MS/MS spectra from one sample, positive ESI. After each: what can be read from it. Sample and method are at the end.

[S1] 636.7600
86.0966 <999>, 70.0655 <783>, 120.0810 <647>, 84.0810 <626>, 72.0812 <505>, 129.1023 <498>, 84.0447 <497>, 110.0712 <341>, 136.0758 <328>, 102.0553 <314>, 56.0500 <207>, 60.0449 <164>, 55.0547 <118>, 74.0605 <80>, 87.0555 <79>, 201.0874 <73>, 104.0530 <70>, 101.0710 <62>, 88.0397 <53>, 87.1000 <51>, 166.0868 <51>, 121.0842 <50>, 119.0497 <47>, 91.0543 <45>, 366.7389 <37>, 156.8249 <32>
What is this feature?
Low-mass fragments fit 166.0868 C9H12NO2+, 136.0758 C8H10NO+, 129.1023 C6H13N2O+, 120.0810 C8H10N+, 110.0712 C5H8N3+, 102.0553 C4H8NO2+, 101.0710 C4H9N2O+, 88.0397 C3H6NO2+, 87.0555 C3H7N2O+, 86.0966 C5H12N+, 84.0810 C5H10N+, 84.0447 C4H6NO+, 74.0605 C3H8NO+, 72.0812 C4H10N+, 70.0655 C4H8N+, 60.0449 C2H6NO+, 56.0500 C3H6N+, 55.0547 C4H7+. Commonly read as 136.0758 (tyrosine immonium), 120.0810 (phenylalanine immonium), 110.0712 (histidine immonium), though other structures fit. It comes off at 3.8 min.

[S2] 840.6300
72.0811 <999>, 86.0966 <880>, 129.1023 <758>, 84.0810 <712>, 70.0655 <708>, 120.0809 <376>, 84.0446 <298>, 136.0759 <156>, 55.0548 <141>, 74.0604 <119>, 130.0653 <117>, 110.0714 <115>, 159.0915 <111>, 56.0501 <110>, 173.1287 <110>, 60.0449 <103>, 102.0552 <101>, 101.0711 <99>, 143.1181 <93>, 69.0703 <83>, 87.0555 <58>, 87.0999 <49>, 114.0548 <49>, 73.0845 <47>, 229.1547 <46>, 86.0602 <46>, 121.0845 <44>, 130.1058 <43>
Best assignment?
Low-mass fragments fit 173.1287 C8H17N2O2+, 159.0915 C10H11N2+, 143.1181 C7H15N2O+, 136.0759 C8H10NO+, 130.0653 C9H8N+, 129.1023 C6H13N2O+, 120.0809 C8H10N+, 110.0714 C5H8N3+, 102.0552 C4H8NO2+, 101.0711 C4H9N2O+, 87.0555 C3H7N2O+, 86.0966 C5H12N+, 84.0810 C5H10N+, 84.0446 C4H6NO+, 74.0604 C3H8NO+, 72.0811 C4H10N+, 70.0655 C4H8N+, 69.0703 C5H9+, 60.0449 C2H6NO+, 56.0501 C3H6N+, 55.0548 C4H7+. Commonly read as 136.0759 (tyrosine immonium), 120.0809 (phenylalanine immonium), 86.0966 (leucine or isoleucine immonium), though other structures fit. It comes off at 4.0 min.

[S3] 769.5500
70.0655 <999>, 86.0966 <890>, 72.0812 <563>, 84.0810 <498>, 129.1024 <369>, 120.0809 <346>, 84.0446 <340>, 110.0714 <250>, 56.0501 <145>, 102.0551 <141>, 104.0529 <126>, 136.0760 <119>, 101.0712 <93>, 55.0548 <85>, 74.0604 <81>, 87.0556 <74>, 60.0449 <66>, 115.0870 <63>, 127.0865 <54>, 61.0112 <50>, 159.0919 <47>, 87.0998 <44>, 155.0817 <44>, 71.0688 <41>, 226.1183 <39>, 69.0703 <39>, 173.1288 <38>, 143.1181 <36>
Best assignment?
Low-mass fragments fit 136.0760 C8H10NO+, 129.1024 C6H13N2O+, 127.0865 C6H11N2O+, 120.0809 C8H10N+, 115.0870 C5H11N2O+, 110.0714 C5H8N3+, 102.0551 C4H8NO2+, 101.0712 C4H9N2O+, 87.0556 C3H7N2O+, 86.0966 C5H12N+, 84.0810 C5H10N+, 84.0446 C4H6NO+, 74.0604 C3H8NO+, 72.0812 C4H10N+, 70.0655 C4H8N+, 60.0449 C2H6NO+, 56.0501 C3H6N+, 55.0548 C4H7+. Commonly read as 120.0809 (phenylalanine immonium), 110.0714 (histidine immonium), 86.0966 (leucine or isoleucine immonium), though other structures fit. It comes off at 4.0 min.

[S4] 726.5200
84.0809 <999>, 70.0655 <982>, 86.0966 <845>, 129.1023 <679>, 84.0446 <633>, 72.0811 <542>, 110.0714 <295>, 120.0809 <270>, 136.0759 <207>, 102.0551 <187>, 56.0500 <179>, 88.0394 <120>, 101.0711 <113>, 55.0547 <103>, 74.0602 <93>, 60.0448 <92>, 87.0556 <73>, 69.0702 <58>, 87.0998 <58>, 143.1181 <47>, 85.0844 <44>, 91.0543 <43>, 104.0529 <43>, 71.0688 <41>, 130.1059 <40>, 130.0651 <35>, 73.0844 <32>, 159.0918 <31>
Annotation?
Low-mass fragments fit 136.0759 C8H10NO+, 129.1023 C6H13N2O+, 120.0809 C8H10N+, 110.0714 C5H8N3+, 102.0551 C4H8NO2+, 101.0711 C4H9N2O+, 88.0394 C3H6NO2+, 87.0556 C3H7N2O+, 86.0966 C5H12N+, 84.0809 C5H10N+, 84.0446 C4H6NO+, 74.0602 C3H8NO+, 72.0811 C4H10N+, 70.0655 C4H8N+, 69.0702 C5H9+, 60.0448 C2H6NO+, 56.0500 C3H6N+, 55.0547 C4H7+. Commonly read as 136.0759 (tyrosine immonium), 120.0809 (phenylalanine immonium), 110.0714 (histidine immonium), though other structures fit. Ranked ion formulas (unconfirmed): C46H68N3O4+ (98% of fragment height). It comes off at 4.1 min.

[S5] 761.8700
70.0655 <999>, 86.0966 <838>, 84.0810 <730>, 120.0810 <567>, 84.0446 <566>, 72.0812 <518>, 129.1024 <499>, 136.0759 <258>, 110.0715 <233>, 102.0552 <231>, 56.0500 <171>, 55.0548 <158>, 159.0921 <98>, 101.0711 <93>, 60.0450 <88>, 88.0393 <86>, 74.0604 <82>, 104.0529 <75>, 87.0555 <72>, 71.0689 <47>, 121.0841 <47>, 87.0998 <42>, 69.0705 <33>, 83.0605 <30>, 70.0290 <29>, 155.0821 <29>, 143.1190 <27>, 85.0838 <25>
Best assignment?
Low-mass fragments fit 159.0921 C10H11N2+, 136.0759 C8H10NO+, 129.1024 C6H13N2O+, 120.0810 C8H10N+, 110.0715 C5H8N3+, 102.0552 C4H8NO2+, 101.0711 C4H9N2O+, 88.0393 C3H6NO2+, 87.0555 C3H7N2O+, 86.0966 C5H12N+, 84.0810 C5H10N+, 84.0446 C4H6NO+, 74.0604 C3H8NO+, 72.0812 C4H10N+, 70.0655 C4H8N+, 60.0450 C2H6NO+, 56.0500 C3H6N+, 55.0548 C4H7+. Commonly read as 136.0759 (tyrosine immonium), 120.0810 (phenylalanine immonium), 110.0715 (histidine immonium), though other structures fit. It comes off at 4.2 min.

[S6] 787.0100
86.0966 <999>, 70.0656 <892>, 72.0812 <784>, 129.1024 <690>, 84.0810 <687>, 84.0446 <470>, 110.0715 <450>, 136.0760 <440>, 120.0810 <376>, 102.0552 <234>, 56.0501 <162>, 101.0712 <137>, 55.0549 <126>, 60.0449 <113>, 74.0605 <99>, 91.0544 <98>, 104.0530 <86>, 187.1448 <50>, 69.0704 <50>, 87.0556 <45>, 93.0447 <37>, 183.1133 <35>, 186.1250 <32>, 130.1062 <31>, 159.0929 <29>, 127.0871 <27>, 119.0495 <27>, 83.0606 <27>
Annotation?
Low-mass fragments fit 136.0760 C8H10NO+, 129.1024 C6H13N2O+, 120.0810 C8H10N+, 110.0715 C5H8N3+, 102.0552 C4H8NO2+, 101.0712 C4H9N2O+, 91.0544 C7H7+, 86.0966 C5H12N+, 84.0810 C5H10N+, 84.0446 C4H6NO+, 74.0605 C3H8NO+, 72.0812 C4H10N+, 70.0656 C4H8N+, 60.0449 C2H6NO+, 56.0501 C3H6N+, 55.0549 C4H7+. Commonly read as 136.0760 (tyrosine immonium), 120.0810 (phenylalanine immonium), 110.0715 (histidine immonium), though other structures fit. It comes off at 3.9 min.

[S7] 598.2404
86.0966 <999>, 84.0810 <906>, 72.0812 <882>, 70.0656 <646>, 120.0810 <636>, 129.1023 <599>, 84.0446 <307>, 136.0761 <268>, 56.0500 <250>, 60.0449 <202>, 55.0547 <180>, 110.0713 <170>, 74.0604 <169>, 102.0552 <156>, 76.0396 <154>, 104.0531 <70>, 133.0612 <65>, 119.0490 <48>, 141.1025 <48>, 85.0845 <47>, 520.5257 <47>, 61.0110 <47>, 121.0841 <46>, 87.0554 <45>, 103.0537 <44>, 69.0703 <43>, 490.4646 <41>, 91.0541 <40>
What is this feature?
Low-mass fragments fit 136.0761 C8H10NO+, 129.1023 C6H13N2O+, 120.0810 C8H10N+, 110.0713 C5H8N3+, 102.0552 C4H8NO2+, 86.0966 C5H12N+, 84.0810 C5H10N+, 84.0446 C4H6NO+, 76.0396 C2H6NO2+, 74.0604 C3H8NO+, 72.0812 C4H10N+, 70.0656 C4H8N+, 60.0449 C2H6NO+, 56.0500 C3H6N+, 55.0547 C4H7+. Commonly read as 136.0761 (tyrosine immonium), 120.0810 (phenylalanine immonium), 110.0713 (histidine immonium), though other structures fit. Ranked ion formulas (unconfirmed): C30H36N3O10+ (95% of fragment height). It comes off at 4.3 min.

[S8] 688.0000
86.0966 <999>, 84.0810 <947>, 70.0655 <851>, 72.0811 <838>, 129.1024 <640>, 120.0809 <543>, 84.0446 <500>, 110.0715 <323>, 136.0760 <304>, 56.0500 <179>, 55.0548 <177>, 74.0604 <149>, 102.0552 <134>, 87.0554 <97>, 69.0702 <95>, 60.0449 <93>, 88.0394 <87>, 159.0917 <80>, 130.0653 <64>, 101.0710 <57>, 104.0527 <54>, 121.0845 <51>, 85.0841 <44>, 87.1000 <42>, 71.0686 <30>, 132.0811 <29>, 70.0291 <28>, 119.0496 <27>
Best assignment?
Low-mass fragments fit 159.0917 C10H11N2+, 136.0760 C8H10NO+, 130.0653 C9H8N+, 129.1024 C6H13N2O+, 120.0809 C8H10N+, 110.0715 C5H8N3+, 102.0552 C4H8NO2+, 101.0710 C4H9N2O+, 88.0394 C3H6NO2+, 87.0554 C3H7N2O+, 86.0966 C5H12N+, 84.0810 C5H10N+, 84.0446 C4H6NO+, 74.0604 C3H8NO+, 72.0811 C4H10N+, 70.0655 C4H8N+, 69.0702 C5H9+, 60.0449 C2H6NO+, 56.0500 C3H6N+, 55.0548 C4H7+. Commonly read as 136.0760 (tyrosine immonium), 120.0809 (phenylalanine immonium), 110.0715 (histidine immonium), though other structures fit. It comes off at 3.8 min.

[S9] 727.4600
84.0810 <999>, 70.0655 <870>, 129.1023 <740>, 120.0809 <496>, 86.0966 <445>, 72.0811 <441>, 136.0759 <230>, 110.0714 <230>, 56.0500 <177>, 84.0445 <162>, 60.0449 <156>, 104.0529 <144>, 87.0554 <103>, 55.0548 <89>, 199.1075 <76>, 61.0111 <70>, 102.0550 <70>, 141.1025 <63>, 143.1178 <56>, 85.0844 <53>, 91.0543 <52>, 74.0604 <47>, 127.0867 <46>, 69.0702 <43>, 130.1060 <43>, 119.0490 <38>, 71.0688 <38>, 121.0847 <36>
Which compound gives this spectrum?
Low-mass fragments fit 141.1025 C7H13N2O+, 136.0759 C8H10NO+, 129.1023 C6H13N2O+, 120.0809 C8H10N+, 110.0714 C5H8N3+, 102.0550 C4H8NO2+, 91.0543 C7H7+, 87.0554 C3H7N2O+, 86.0966 C5H12N+, 84.0810 C5H10N+, 84.0445 C4H6NO+, 72.0811 C4H10N+, 70.0655 C4H8N+, 60.0449 C2H6NO+, 56.0500 C3H6N+, 55.0548 C4H7+. Commonly read as 136.0759 (tyrosine immonium), 120.0809 (phenylalanine immonium), 110.0714 (histidine immonium), though other structures fit. It comes off at 4.2 min.

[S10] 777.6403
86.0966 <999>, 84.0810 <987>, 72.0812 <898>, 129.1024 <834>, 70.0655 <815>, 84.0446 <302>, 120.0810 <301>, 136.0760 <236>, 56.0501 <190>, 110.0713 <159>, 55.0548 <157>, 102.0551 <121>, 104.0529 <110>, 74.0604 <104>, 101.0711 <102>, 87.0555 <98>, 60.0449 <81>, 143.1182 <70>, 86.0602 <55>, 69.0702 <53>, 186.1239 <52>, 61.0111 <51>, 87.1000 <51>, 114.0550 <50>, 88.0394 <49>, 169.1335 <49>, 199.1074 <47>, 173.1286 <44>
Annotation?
Low-mass fragments fit 143.1182 C7H15N2O+, 136.0760 C8H10NO+, 129.1024 C6H13N2O+, 120.0810 C8H10N+, 114.0550 C5H8NO2+, 110.0713 C5H8N3+, 102.0551 C4H8NO2+, 101.0711 C4H9N2O+, 87.0555 C3H7N2O+, 86.0966 C5H12N+, 86.0602 C4H8NO+, 84.0810 C5H10N+, 84.0446 C4H6NO+, 74.0604 C3H8NO+, 72.0812 C4H10N+, 70.0655 C4H8N+, 69.0702 C5H9+, 60.0449 C2H6NO+, 56.0501 C3H6N+, 55.0548 C4H7+. Commonly read as 136.0760 (tyrosine immonium), 120.0810 (phenylalanine immonium), 110.0713 (histidine immonium), though other structures fit. It comes off at 3.9 min.

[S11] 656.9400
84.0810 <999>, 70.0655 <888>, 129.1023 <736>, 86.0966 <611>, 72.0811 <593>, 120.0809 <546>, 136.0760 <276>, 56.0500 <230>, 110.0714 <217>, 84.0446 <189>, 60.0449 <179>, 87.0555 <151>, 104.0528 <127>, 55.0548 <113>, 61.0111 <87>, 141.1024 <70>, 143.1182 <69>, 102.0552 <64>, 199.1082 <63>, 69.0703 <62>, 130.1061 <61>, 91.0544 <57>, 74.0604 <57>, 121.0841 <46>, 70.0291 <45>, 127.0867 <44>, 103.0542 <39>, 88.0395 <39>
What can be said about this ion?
Low-mass fragments fit 143.1182 C7H15N2O+, 141.1024 C7H13N2O+, 136.0760 C8H10NO+, 129.1023 C6H13N2O+, 120.0809 C8H10N+, 110.0714 C5H8N3+, 102.0552 C4H8NO2+, 91.0544 C7H7+, 87.0555 C3H7N2O+, 86.0966 C5H12N+, 84.0810 C5H10N+, 84.0446 C4H6NO+, 74.0604 C3H8NO+, 72.0811 C4H10N+, 70.0655 C4H8N+, 69.0703 C5H9+, 60.0449 C2H6NO+, 56.0500 C3H6N+, 55.0548 C4H7+. Commonly read as 136.0760 (tyrosine immonium), 120.0809 (phenylalanine immonium), 110.0714 (histidine immonium), though other structures fit. It comes off at 4.2 min.

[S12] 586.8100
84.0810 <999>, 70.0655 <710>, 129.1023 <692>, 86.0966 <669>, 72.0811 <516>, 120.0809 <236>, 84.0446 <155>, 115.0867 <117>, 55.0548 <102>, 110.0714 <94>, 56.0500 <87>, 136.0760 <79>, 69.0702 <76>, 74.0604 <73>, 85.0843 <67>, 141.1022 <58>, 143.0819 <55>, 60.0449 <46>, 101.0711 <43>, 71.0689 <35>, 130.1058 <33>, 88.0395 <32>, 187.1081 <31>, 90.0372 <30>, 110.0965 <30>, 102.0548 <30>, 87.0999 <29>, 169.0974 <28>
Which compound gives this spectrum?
Low-mass fragments fit 143.0819 C6H11N2O2+, 141.1022 C7H13N2O+, 136.0760 C8H10NO+, 129.1023 C6H13N2O+, 120.0809 C8H10N+, 115.0867 C5H11N2O+, 110.0714 C5H8N3+, 86.0966 C5H12N+, 84.0810 C5H10N+, 84.0446 C4H6NO+, 74.0604 C3H8NO+, 72.0811 C4H10N+, 70.0655 C4H8N+, 69.0702 C5H9+, 56.0500 C3H6N+, 55.0548 C4H7+. Commonly read as 120.0809 (phenylalanine immonium), 86.0966 (leucine or isoleucine immonium), 84.0810 (lysine or pipecolate immonium), though other structures fit. It comes off at 3.6 min.

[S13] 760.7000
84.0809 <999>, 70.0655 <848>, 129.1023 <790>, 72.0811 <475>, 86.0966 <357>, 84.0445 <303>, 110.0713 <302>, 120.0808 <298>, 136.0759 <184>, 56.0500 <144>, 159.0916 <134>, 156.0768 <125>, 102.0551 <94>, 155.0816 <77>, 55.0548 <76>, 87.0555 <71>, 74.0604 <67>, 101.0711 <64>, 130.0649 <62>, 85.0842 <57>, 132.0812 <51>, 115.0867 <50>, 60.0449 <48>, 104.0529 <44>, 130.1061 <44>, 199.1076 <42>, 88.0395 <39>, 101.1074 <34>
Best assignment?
Low-mass fragments fit 159.0916 C10H11N2+, 156.0768 C6H10N3O2+, 155.0816 C7H11N2O2+, 136.0759 C8H10NO+, 132.0812 C9H10N+, 130.0649 C9H8N+, 129.1023 C6H13N2O+, 120.0808 C8H10N+, 115.0867 C5H11N2O+, 110.0713 C5H8N3+, 102.0551 C4H8NO2+, 101.0711 C4H9N2O+, 87.0555 C3H7N2O+, 86.0966 C5H12N+, 84.0809 C5H10N+, 84.0445 C4H6NO+, 74.0604 C3H8NO+, 72.0811 C4H10N+, 70.0655 C4H8N+, 56.0500 C3H6N+, 55.0548 C4H7+. Commonly read as 136.0759 (tyrosine immonium), 120.0808 (phenylalanine immonium), 110.0713 (histidine immonium), though other structures fit. It comes off at 3.7 min.

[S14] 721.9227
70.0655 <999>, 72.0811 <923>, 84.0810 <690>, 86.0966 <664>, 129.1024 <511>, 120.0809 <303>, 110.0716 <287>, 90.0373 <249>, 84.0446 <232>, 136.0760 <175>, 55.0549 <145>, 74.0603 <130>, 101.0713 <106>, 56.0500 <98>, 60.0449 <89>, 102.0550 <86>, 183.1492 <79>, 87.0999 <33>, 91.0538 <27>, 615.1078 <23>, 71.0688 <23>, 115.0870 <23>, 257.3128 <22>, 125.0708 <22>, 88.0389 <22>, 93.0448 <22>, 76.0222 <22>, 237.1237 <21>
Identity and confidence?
Low-mass fragments fit 136.0760 C8H10NO+, 129.1024 C6H13N2O+, 120.0809 C8H10N+, 110.0716 C5H8N3+, 102.0550 C4H8NO2+, 101.0713 C4H9N2O+, 86.0966 C5H12N+, 84.0810 C5H10N+, 84.0446 C4H6NO+, 74.0603 C3H8NO+, 72.0811 C4H10N+, 70.0655 C4H8N+, 60.0449 C2H6NO+, 56.0500 C3H6N+, 55.0549 C4H7+. Commonly read as 136.0760 (tyrosine immonium), 120.0809 (phenylalanine immonium), 110.0716 (histidine immonium), though other structures fit. It comes off at 3.6 min.

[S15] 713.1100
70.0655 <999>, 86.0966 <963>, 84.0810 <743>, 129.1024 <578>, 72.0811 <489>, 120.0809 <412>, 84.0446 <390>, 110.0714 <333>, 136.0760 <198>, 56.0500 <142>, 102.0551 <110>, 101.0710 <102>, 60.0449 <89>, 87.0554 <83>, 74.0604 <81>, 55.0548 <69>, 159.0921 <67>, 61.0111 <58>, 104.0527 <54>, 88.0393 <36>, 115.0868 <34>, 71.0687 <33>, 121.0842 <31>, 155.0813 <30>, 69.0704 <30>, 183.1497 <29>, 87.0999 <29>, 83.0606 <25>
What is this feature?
Low-mass fragments fit 159.0921 C10H11N2+, 136.0760 C8H10NO+, 129.1024 C6H13N2O+, 120.0809 C8H10N+, 110.0714 C5H8N3+, 102.0551 C4H8NO2+, 101.0710 C4H9N2O+, 87.0554 C3H7N2O+, 86.0966 C5H12N+, 84.0810 C5H10N+, 84.0446 C4H6NO+, 74.0604 C3H8NO+, 72.0811 C4H10N+, 70.0655 C4H8N+, 60.0449 C2H6NO+, 56.0500 C3H6N+, 55.0548 C4H7+. Commonly read as 136.0760 (tyrosine immonium), 120.0809 (phenylalanine immonium), 110.0714 (histidine immonium), though other structures fit. It comes off at 3.9 min.

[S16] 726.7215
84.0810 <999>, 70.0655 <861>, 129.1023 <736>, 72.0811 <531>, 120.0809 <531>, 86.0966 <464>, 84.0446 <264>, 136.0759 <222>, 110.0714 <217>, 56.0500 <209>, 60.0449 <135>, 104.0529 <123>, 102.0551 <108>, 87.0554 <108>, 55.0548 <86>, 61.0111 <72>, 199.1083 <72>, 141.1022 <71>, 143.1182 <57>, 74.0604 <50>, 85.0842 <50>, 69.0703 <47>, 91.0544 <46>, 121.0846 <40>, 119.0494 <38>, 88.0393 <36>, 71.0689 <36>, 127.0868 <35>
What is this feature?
Low-mass fragments fit 143.1182 C7H15N2O+, 136.0759 C8H10NO+, 129.1023 C6H13N2O+, 120.0809 C8H10N+, 110.0714 C5H8N3+, 102.0551 C4H8NO2+, 87.0554 C3H7N2O+, 86.0966 C5H12N+, 84.0810 C5H10N+, 84.0446 C4H6NO+, 72.0811 C4H10N+, 70.0655 C4H8N+, 60.0449 C2H6NO+, 56.0500 C3H6N+, 55.0548 C4H7+. Commonly read as 136.0759 (tyrosine immonium), 120.0809 (phenylalanine immonium), 110.0714 (histidine immonium), though other structures fit. It comes off at 4.2 min.

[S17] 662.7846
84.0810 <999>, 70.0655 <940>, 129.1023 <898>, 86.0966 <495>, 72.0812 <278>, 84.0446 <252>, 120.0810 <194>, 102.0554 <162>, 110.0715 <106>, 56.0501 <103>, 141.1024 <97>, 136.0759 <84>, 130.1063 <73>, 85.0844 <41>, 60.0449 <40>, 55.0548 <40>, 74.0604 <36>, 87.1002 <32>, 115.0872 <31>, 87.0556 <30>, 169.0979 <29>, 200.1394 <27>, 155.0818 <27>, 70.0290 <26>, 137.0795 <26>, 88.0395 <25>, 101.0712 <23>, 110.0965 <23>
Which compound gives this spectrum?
Low-mass fragments fit 141.1024 C7H13N2O+, 136.0759 C8H10NO+, 129.1023 C6H13N2O+, 120.0810 C8H10N+, 110.0715 C5H8N3+, 102.0554 C4H8NO2+, 86.0966 C5H12N+, 84.0810 C5H10N+, 84.0446 C4H6NO+, 72.0812 C4H10N+, 70.0655 C4H8N+, 56.0501 C3H6N+. Commonly read as 120.0810 (phenylalanine immonium), 86.0966 (leucine or isoleucine immonium), 84.0810 (lysine or pipecolate immonium), though other structures fit. It comes off at 3.6 min.

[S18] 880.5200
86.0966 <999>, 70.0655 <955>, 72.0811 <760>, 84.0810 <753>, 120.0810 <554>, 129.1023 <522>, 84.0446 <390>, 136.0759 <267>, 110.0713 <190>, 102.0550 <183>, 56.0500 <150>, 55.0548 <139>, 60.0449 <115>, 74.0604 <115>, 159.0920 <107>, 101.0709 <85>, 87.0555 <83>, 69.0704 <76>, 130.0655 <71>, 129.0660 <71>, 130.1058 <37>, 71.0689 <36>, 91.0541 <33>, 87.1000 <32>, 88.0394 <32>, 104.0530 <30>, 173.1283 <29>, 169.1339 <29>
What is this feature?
Low-mass fragments fit 159.0920 C10H11N2+, 136.0759 C8H10NO+, 130.0655 C9H8N+, 129.1023 C6H13N2O+, 129.0660 C5H9N2O2+, 120.0810 C8H10N+, 110.0713 C5H8N3+, 102.0550 C4H8NO2+, 101.0709 C4H9N2O+, 87.0555 C3H7N2O+, 86.0966 C5H12N+, 84.0810 C5H10N+, 84.0446 C4H6NO+, 74.0604 C3H8NO+, 72.0811 C4H10N+, 70.0655 C4H8N+, 69.0704 C5H9+, 60.0449 C2H6NO+, 56.0500 C3H6N+, 55.0548 C4H7+. Commonly read as 136.0759 (tyrosine immonium), 120.0810 (phenylalanine immonium), 110.0713 (histidine immonium), though other structures fit. It comes off at 4.2 min.

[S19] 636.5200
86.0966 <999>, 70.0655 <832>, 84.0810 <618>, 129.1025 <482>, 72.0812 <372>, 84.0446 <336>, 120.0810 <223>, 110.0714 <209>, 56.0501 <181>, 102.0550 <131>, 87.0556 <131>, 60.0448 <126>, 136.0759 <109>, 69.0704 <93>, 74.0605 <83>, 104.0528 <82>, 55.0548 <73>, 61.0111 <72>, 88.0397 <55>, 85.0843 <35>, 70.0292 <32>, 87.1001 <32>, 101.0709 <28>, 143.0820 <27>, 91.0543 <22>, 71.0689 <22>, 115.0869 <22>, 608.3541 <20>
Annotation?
Low-mass fragments fit 136.0759 C8H10NO+, 129.1025 C6H13N2O+, 120.0810 C8H10N+, 110.0714 C5H8N3+, 102.0550 C4H8NO2+, 88.0397 C3H6NO2+, 87.0556 C3H7N2O+, 86.0966 C5H12N+, 84.0810 C5H10N+, 84.0446 C4H6NO+, 74.0605 C3H8NO+, 72.0812 C4H10N+, 70.0655 C4H8N+, 69.0704 C5H9+, 60.0448 C2H6NO+, 56.0501 C3H6N+, 55.0548 C4H7+. Commonly read as 120.0810 (phenylalanine immonium), 110.0714 (histidine immonium), 86.0966 (leucine or isoleucine immonium), though other structures fit. It comes off at 3.9 min.

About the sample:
Species: Mus musculus
Mass spectrometer: Q Exactive
Preparation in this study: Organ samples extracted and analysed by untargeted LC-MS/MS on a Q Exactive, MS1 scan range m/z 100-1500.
Sex: female
Dataset: ABX 3D Mouse Plates 22-28
